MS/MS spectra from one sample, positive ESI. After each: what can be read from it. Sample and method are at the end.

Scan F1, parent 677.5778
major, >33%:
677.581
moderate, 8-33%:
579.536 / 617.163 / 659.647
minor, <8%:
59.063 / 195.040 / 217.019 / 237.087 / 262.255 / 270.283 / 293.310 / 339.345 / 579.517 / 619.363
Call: Ion formula probably C41H77N2O5+. Another ion of the same compound would help confirm this. Retention 545 s.

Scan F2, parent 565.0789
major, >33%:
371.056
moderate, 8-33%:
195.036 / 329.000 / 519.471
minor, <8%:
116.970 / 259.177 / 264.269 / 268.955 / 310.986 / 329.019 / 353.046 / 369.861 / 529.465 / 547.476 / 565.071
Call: Candidate ion formulas, none certain: C16H27N2O16P2+, score 0.08. Retention 450 s.

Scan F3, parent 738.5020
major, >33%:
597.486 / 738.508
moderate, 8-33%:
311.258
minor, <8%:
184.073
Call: Composition C41H73NO8P+; not identified further. Retention 353 s.

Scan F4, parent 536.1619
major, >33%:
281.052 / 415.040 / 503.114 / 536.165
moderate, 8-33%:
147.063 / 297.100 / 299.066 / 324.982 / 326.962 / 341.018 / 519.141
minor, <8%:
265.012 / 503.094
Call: Likely siloxane background ion. (p = 0.95). Retention 421 s.

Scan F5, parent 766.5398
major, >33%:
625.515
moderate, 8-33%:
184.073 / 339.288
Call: Composition C43H77NO8P+; not identified further. Retention 392 s.

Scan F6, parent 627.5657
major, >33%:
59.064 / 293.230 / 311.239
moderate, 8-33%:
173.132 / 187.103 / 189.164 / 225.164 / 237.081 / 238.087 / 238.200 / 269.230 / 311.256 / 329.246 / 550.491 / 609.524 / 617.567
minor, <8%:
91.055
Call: Composition C37H75N2O5+; not identified further. Another ion of the same compound would help confirm this. Retention 481 s.

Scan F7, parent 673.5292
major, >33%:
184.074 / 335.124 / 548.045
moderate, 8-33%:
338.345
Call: Ion formula probably C37H74N2O6P+. This scan alone may not settle the call. Retention 274 s.

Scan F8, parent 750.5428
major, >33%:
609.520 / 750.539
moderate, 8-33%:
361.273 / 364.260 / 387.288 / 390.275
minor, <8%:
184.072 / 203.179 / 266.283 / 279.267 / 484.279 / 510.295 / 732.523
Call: Composition C43H77NO7P+; not identified further. Class: Glycerophospholipids. (p = 1.00). Retention 404 s.
Peaks: 750.539 = C43H77NO7P+ precursor; 387.288 = C25H39O3+; 364.260 = C18H39NO4P+; 361.273 = C23H37O3+

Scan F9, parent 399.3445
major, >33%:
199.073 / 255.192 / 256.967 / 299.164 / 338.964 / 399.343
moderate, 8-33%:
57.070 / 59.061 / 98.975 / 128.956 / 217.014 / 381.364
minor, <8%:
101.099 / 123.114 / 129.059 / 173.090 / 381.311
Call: Fragments with one fitting formula: 59.061 C2H7N2+, 57.070 C4H9+. Retention 302 s.

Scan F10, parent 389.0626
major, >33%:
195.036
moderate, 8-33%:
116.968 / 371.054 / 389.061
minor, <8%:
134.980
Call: Possibly a dimer of the ion at 195.036. Losses from the precursor: H2O to 371.054. Retention 266 s.

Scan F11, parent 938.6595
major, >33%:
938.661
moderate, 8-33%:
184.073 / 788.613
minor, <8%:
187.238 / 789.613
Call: Likely formula C56H92NO8P ([M+H]+, ion C56H93NO8P+). (p = 0.78). Retention 434 s.
Peaks: 938.661 = C56H93NO8P+ precursor; 184.073 = C5H15NO4P+

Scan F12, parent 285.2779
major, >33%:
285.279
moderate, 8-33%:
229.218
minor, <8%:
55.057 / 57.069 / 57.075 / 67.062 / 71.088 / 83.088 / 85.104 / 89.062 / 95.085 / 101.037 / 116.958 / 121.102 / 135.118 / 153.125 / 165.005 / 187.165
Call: Likely formula C18H36O2 ([M+H]+, ion C18H37O2+). Retention 396 s.

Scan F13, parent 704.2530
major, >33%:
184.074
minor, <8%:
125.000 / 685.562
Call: Candidate ion formulas, none certain: C38H39N3NaO9+, score 0.24. Retention 355 s.

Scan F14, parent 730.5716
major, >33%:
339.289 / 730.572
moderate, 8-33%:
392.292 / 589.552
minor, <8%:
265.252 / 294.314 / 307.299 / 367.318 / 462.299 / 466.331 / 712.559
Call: Tentatively the lipid PE O-36:2 (C41H80NO7P, [M+H]+). (p = 0.55). Retention 463 s.
Peaks: 730.572 = C41H81NO7P+ precursor; 462.299 = C23H45NO6P+; 392.292 = C20H43NO4P+; 339.289 = C21H39O3+; 307.299 = C21H39O+

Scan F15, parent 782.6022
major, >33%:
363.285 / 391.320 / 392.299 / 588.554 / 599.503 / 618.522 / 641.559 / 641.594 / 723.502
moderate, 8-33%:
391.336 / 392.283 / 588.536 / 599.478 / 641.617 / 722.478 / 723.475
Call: Ion formula probably C45H85NO7P+. Retention 484 s.

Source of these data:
Organism or sample type: Mus musculus
Material: Retina
Genotype: db/db diabetic
Health: diabetic
Method: positive ion mode
Data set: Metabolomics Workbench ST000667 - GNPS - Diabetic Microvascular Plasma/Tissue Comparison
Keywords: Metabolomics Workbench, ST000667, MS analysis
